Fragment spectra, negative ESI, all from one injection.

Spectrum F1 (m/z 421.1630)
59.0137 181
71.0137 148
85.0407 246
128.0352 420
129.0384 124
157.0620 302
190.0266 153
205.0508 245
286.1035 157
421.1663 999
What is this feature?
Low-mass fragments fit 157.0620 C6H9N2O3-, 128.0352 C5H6NO3-, 85.0407 C3H5N2O-, 71.0137 C3H3O2-, 59.0137 C2H3O2-. No confident formula. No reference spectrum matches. Energy setting: 27.5.

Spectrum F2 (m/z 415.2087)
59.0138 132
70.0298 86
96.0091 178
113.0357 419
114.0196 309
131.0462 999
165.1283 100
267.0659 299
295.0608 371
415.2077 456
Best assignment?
Tentative composition C19H31N2O8-. Energy setting: 27.5.
Assigned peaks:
  59.0138 C2H3O2-
  70.0298 C3H4NO-
  96.0091 C4H2NO2-
  113.0357 C4H5N2O2-
  114.0196 C4H4NO3-
  131.0462 C4H7N2O3-
  165.1283 C11H17O-
  415.2077 precursor

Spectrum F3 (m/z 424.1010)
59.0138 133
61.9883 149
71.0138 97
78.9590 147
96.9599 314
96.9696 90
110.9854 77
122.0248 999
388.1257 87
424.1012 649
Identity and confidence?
Low-mass fragments fit 71.0138 C3H3O2-, 59.0138 C2H3O2-. No confident formula. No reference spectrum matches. Energy setting: 27.5.

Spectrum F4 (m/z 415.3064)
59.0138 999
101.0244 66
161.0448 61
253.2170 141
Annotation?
Ion C23H43O6-, likely [M-H]- of C23H44O6; structure open. Energy setting: 27.5.
Assigned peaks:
  59.0138 C2H3O2-
  101.0244 C4H5O3-
  161.0448 C6H9O5-
  253.2170 C16H29O2-

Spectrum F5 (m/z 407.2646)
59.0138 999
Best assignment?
Tentatively Lauryl glucoside, CCCCCCCCCCCCOC1OC(CO)C(O)C(O)C1O or a related isomer (C18H36O6, [M+CH3COO]-). Energy setting: 27.5.
Assigned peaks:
  59.0138 C2H3O2-
Candidates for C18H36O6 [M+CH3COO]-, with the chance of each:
  Lauryl glucoside, CCCCCCCCCCCCOC1OC(CO)C(O)C(O)C1O, p=56%
  not listed, p=44%

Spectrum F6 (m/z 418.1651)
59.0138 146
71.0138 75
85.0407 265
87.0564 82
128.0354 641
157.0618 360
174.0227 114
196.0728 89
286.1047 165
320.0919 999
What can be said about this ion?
Low-mass fragments fit 157.0618 C6H9N2O3-, 128.0354 C5H6NO3-, 87.0564 C3H7N2O-, 85.0407 C3H5N2O-, 71.0138 C3H3O2-, 59.0138 C2H3O2-. Ranked ion formulas (unconfirmed): C17H28N3O7S- (score 0.49, explains 90%). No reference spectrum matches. Energy setting: 27.5.

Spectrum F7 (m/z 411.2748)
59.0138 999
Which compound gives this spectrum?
Ion C23H39O6-, likely [M-H]- of C23H40O6; structure open. Energy setting: 27.5.
Assigned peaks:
  59.0138 C2H3O2-

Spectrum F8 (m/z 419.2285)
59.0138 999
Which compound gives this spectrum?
Tentative composition C20H35O9-. Energy setting: 27.5.
Assigned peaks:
  59.0138 C2H3O2-

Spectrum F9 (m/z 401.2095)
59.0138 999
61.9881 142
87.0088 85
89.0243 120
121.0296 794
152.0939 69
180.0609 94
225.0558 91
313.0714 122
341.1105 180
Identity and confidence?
Low-mass fragments fit 89.0243 C3H5O3-, 87.0088 C3H3O3-, 59.0138 C2H3O2-. Ranked ion formulas (unconfirmed): C22H29N2O5- (score 0.13, explains 70%). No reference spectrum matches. Energy setting: 27.5.

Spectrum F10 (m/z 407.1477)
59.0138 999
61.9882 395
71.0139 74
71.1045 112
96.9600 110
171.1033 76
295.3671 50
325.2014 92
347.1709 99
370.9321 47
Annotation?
Low-mass fragments fit 171.1033 C9H15O3-, 71.0139 C3H3O2-, 59.0138 C2H3O2-. No confident formula. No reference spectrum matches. Energy setting: 27.5.

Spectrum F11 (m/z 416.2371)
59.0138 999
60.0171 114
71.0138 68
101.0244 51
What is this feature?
Low-mass fragments fit 101.0244 C4H5O3-, 71.0138 C3H3O2-, 59.0138 C2H3O2-. No confident formula. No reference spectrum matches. Energy setting: 27.5.

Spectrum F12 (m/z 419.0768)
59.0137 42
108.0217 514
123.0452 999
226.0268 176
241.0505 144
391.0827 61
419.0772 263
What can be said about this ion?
Ranked ion formulas (unconfirmed): C15H19N2O10S- (score 0.89, explains 88%); C18H16ClN4O6- (score 0.10, explains 88%). If right, neutral C15H20N2O10S, [M-H]-. If C15H19N2O10S-: main product ions: 391.0827 C14H19N2O9S-, 123.0452 C7H7O2-, 59.0137 C2H3O2-. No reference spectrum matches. Energy setting: 27.5.

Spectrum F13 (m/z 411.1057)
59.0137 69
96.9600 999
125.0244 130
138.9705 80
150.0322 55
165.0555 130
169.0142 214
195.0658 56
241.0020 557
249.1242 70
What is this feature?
Low-mass fragments fit 125.0244 C6H5O3-, 59.0137 C2H3O2-. No confident formula. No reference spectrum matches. Energy setting: 27.5.

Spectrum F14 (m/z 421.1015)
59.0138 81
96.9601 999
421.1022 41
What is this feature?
Low-mass fragments fit 59.0138 C2H3O2-. Ranked ion formulas (unconfirmed): C18H21N4O4S2- (score 0.44, explains 96%). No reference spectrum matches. Energy setting: 27.5.

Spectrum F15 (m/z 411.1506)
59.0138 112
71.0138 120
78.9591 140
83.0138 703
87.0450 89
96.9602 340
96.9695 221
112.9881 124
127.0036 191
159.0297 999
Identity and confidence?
Tentative composition C16H27O12-. Energy setting: 27.5.
Assigned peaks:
  59.0138 C2H3O2-
  71.0138 C3H3O2-
  83.0138 C4H3O2-
  87.0450 C4H7O2-
  112.9881 C4HO4-
  127.0036 C5H3O4-
  159.0297 C6H7O5-

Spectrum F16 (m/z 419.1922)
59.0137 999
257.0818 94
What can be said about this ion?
Tentative composition C19H31O10-. Energy setting: 27.5.
Assigned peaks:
  59.0137 C2H3O2-

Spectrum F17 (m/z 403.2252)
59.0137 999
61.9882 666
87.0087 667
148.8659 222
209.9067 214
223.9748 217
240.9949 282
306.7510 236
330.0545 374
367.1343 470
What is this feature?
Low-mass fragments fit 87.0087 C3H3O3-, 59.0137 C2H3O2-. Ranked ion formulas (unconfirmed): C22H31N2O5- (score 0.09, explains 41%). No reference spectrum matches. Energy setting: 27.5.

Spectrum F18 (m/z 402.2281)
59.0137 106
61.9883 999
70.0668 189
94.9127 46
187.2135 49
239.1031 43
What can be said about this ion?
Tentative composition C23H32NO5-. Energy setting: 27.5.
Assigned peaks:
  59.0137 C2H3O2-
  70.0668 C4H8N-

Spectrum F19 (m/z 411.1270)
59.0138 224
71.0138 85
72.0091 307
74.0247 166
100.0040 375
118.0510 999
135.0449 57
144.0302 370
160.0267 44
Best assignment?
Likely N6-Threonylcarbamoyladenosine, CC(O)C(NC(=O)Nc1ncnc2c1ncn2C1OC(CO)C(O)C1O)C(=O)O (C15H20N6O8, [M-H]-). Energy setting: 27.5.
Assigned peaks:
  59.0138 C2H3O2- acetate or sugar cross-ring ion
  71.0138 C3H3O2-
  72.0091 C2H2NO2-
  74.0247 C2H4NO2- glycinate
  100.0040 C3H2NO3-
  118.0510 C4H8NO3- from *NC(C(=O)O)C(C)O
  135.0449 C8H7O2-
  144.0302 C5H6NO4- from *C(=O)NC(C(=O)O)C(C)O
Candidates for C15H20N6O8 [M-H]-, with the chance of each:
  N6-Threonylcarbamoyladenosine, CC(O)C(NC(=O)Nc1ncnc2c1ncn2C1OC(CO)C(O)C1O)C(=O)O, p=85%
  not listed, p=15%

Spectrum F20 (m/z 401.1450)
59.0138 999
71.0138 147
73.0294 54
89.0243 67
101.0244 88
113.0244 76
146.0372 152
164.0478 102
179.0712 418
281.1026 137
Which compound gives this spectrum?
Tentatively coniferin, COc1cc(C=CCO)ccc1OC1OC(CO)C(O)C(O)C1O or a related isomer (C16H22O8, [M+CH3COO]-). Likely class: Organooxygen compounds. Energy setting: 27.5.
Assigned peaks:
  59.0138 C2H3O2-
  71.0138 C3H3O2-
  73.0294 C3H5O2-
  89.0243 C3H5O3-
  101.0244 C4H5O3-
  113.0244 C5H5O3-
  146.0372 C9H6O2-•
  164.0478 C9H8O3-•
  179.0712 C10H11O3-
  281.1026 C14H17O6-
Candidates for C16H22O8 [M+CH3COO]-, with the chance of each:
  coniferin, COc1cc(C=CCO)ccc1OC1OC(CO)C(O)C(O)C1O, p=63%
  COc1ccc(C=CCO)cc1OC1OC(CO)C(O)C(O)C1O, p=3%
  not listed, p=34%

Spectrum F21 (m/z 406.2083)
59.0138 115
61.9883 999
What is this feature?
Tentative composition C18H32NO9-. Energy setting: 27.5.
Assigned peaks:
  59.0138 C2H3O2-

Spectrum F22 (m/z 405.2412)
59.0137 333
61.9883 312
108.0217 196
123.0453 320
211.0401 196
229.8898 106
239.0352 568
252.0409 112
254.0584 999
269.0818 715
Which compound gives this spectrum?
Low-mass fragments fit 123.0453 C7H7O2-, 59.0137 C2H3O2-. No confident formula. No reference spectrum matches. Energy setting: 27.5.

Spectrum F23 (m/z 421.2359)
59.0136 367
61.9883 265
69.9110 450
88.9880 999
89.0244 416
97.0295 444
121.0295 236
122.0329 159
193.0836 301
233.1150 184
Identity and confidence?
Low-mass fragments fit 97.0295 C5H5O2-, 89.0244 C3H5O3-, 59.0136 C2H3O2-. Commonly read as 89.0244 (lactate), though other structures fit. No confident formula. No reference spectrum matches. Energy setting: 27.5.

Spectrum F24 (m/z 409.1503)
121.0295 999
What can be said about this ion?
The ion is C20H25O9-. Energy setting: 27.5.
Assigned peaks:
  121.0295 C7H5O2-

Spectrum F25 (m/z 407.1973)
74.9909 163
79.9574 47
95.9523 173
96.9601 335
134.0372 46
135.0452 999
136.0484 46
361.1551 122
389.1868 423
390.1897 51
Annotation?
Tentative composition C24H27N2O4-. Energy setting: 27.5.
Assigned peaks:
  135.0452 C8H7O2-
  361.1551 C22H21N2O3-
  389.1868 C24H25N2O3-

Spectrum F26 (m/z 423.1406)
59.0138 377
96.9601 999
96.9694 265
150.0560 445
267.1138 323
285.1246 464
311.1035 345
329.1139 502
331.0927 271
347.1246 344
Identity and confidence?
Low-mass fragments fit 59.0138 C2H3O2-. No confident formula. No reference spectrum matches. Energy setting: 27.5.

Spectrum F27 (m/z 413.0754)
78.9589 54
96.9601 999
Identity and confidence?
Ion C14H21O12S-, likely [M-H]- of C14H22O12S; structure open. Energy setting: 27.5.
Assigned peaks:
  96.9601 HO4S-
Candidates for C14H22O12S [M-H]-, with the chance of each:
  O=S(=O)(O)OC1CC(O)C2C=COC(OC3OC(CO)C(O)C(O)C3O)C12 (in silico), p=9%
  O=S(=O)(O)OC1CC(O)C2C(OC3OC(CO)C(O)C(O)C3O)OC=CC12 (in silico), p=3%
  not listed, p=88%

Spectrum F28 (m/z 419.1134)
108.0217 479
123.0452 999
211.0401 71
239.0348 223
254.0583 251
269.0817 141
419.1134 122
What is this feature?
Tentative composition C24H19O7-. Energy setting: 27.5.
Assigned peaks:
  108.0217 C6H4O2-•
  123.0452 C7H7O2-
  211.0401 C13H7O3-
  254.0583 C15H10O4-•
  269.0817 C16H13O4-
  419.1134 precursor

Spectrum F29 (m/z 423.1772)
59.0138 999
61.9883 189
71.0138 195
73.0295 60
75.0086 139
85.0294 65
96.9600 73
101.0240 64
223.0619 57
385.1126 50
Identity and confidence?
Low-mass fragments fit 101.0240 C4H5O3-, 85.0294 C4H5O2-, 75.0086 C2H3O3-, 73.0295 C3H5O2-, 71.0138 C3H3O2-, 59.0138 C2H3O2-. No confident formula. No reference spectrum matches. Energy setting: 27.5.

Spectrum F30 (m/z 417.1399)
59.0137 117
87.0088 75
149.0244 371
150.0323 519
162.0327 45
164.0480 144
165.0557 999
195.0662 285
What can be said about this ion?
Tentative composition C18H25O11-. Energy setting: 27.5.
Assigned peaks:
  59.0137 C2H3O2-
  87.0088 C3H3O3-
  149.0244 C8H5O3-
  150.0323 C8H6O3-•
  164.0480 C9H8O3-•
  165.0557 C9H9O3-
  195.0662 C10H11O4-
Candidates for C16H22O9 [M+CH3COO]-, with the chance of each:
  COc1cc(C(=O)CCO)ccc1OC1OC(CO)C(O)C(O)C1O, p=30%
  not listed, p=70%

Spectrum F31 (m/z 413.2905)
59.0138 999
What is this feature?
Tentative composition C23H41O6-. Energy setting: 27.5.
Assigned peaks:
  59.0138 C2H3O2-

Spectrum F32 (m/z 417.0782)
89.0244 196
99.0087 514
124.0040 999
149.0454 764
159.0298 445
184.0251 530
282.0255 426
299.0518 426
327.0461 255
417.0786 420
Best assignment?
Ranked ion formulas (unconfirmed): C15H17N2O12- (score 0.88, explains 100%). If right, neutral C15H18N2O12, [M-H]-. If C15H17N2O12-: main product ions: 327.0461 C12H11N2O9-, 299.0518 C11H11N2O8-, 282.0255 C11H8NO8-, 184.0251 C7H6NO5-, 159.0298 C6H7O5-, 149.0454 C5H9O5-, 99.0087 C4H3O3-, 89.0244 C3H5O3-. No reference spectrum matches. Energy setting: 27.5.

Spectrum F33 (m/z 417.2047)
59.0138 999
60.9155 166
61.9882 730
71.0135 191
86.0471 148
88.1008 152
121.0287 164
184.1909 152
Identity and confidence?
Low-mass fragments fit 71.0135 C3H3O2-, 59.0138 C2H3O2-. No confident formula. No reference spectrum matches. Energy setting: 27.5.

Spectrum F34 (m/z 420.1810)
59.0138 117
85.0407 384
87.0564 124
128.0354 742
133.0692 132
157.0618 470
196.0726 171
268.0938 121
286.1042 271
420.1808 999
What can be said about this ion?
Ion C17H30N3O7S-, likely [M-H]- of C17H31N3O7S; structure open. Energy setting: 27.5.
Assigned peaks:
  59.0138 C2H3O2-
  85.0407 C3H5N2O-
  87.0564 C3H7N2O-
  128.0354 C5H6NO3-
  133.0692 C6H13OS-
  157.0618 C6H9N2O3-
  196.0726 C8H10N3O3-
  268.0938 C11H14N3O5-
  286.1042 C11H16N3O6-
  420.1808 precursor

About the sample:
Species named by the depositors: Erythrina variegata
Mass spectrometer: Q Exactive
Dataset: Reference metabolome of Erythrina variegata, several tissues, redundant spectra removed
